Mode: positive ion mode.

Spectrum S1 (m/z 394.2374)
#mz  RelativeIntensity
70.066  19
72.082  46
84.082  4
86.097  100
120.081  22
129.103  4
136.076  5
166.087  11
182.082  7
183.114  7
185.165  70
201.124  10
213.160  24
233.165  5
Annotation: Fragments with one fitting formula: 136.076 C8H10NO+, 120.081 C8H10N+, 86.097 C5H12N+, 72.082 C4H10N+. Often a marker: 120.081 (phenylalanine immonium), 86.097 (leucine or isoleucine immonium); isomers are possible. Formula: undetermined. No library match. Retention time: 3.3 min.

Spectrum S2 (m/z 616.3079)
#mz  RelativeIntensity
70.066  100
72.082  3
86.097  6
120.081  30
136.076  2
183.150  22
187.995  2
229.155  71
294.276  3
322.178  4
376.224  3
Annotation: Fragments with one fitting formula: 120.081 C8H10N+, 86.097 C5H12N+. Often a marker: 120.081 (phenylalanine immonium); isomers are possible. Formula: undetermined. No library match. Retention time: 6.7 min.

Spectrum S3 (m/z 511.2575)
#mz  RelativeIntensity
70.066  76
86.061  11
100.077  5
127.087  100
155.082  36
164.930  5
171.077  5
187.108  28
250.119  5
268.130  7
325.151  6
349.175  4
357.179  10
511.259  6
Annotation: Fragments with one fitting formula: 171.077 C7H11N2O3+, 155.082 C7H11N2O2+, 127.087 C6H11N2O+, 86.061 C4H8NO+, 70.066 C4H8N+. Often a marker: 70.066 (proline immonium); isomers are possible. Candidate ion formulas, none certain: C27H35N4O6+, score 0.09. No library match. Retention time: 0.7 min.

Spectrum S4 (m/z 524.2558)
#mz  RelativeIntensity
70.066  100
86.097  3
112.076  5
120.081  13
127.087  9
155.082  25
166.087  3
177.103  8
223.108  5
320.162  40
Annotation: Fragments with one fitting formula: 155.082 C7H11N2O2+, 127.087 C6H11N2O+, 120.081 C8H10N+. Formula: undetermined. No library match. Retention time: 5.5 min.

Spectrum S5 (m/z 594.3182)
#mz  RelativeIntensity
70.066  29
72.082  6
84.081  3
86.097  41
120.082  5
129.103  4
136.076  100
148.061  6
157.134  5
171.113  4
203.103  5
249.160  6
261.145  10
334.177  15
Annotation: Fragments with one fitting formula: 136.076 C8H10NO+, 86.097 C5H12N+, 70.066 C4H8N+. Often a marker: 136.076 (tyrosine immonium), 86.097 (leucine or isoleucine immonium), 70.066 (proline immonium); isomers are possible. Formula: undetermined. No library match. Retention time: 4.5 min.

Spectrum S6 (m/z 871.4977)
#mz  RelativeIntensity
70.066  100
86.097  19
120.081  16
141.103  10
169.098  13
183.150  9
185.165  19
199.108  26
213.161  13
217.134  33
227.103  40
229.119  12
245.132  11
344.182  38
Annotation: Tentative composition C43H67N8O11+. Retention time: 6.0 min.
Fragment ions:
  344.182 = C15H26N3O6+
  229.119 = C10H17N2O4+
  227.103 = C10H15N2O4+
  217.134 = C13H17N2O+
  213.161 = C11H21N2O2+
  199.108 = C9H15N2O3+
  185.165 = C10H21N2O+
  183.150 = C10H19N2O+
  169.098 = C8H13N2O2+
  141.103 = C7H13N2O+
  120.081 = C8H10N+
  86.097 = C5H12N+
  70.066 = C4H8N+

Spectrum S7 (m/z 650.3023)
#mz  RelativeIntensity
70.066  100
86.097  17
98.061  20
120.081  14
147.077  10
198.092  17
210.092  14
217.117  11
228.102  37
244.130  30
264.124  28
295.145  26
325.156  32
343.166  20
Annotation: Fragments with one fitting formula: 147.077 C5H11N2O3+, 120.081 C8H10N+, 98.061 C5H8NO+, 86.097 C5H12N+. Often a marker: 86.097 (leucine or isoleucine immonium); isomers are possible. Formula: undetermined. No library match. Retention time: 3.9 min.

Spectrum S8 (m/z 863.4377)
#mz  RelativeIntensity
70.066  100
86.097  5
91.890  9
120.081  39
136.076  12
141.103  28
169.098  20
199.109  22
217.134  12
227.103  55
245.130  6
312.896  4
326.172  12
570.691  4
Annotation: Fragments with one fitting formula: 169.098 C8H13N2O2+, 141.103 C7H13N2O+, 136.076 C8H10NO+, 120.081 C8H10N+, 86.097 C5H12N+, 70.066 C4H8N+. Often a marker: 120.081 (phenylalanine immonium), 70.066 (proline immonium); isomers are possible. Formula: undetermined. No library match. Retention time: 6.1 min.

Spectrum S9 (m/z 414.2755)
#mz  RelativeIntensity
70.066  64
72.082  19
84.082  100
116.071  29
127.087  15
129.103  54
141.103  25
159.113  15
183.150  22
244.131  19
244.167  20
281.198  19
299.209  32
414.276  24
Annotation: Fragments with one fitting formula: 159.113 C7H15N2O2+, 141.103 C7H13N2O+, 129.103 C6H13N2O+, 127.087 C6H11N2O+, 116.071 C5H10NO2+, 84.082 C5H10N+, 72.082 C4H10N+. Often a marker: 84.082 (lysine or pipecolate immonium); isomers are possible. Formula: undetermined. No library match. Retention time: 1.0 min.

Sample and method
Source: Akkermansia muciniphila
Mass spectrometer: Q Exactive
Strain: ATCC BAA-835
Extract: methanol-water 4:1
Method: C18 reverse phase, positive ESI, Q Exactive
Treatment: no chemical mixture (control)
Time: 24 h
Project: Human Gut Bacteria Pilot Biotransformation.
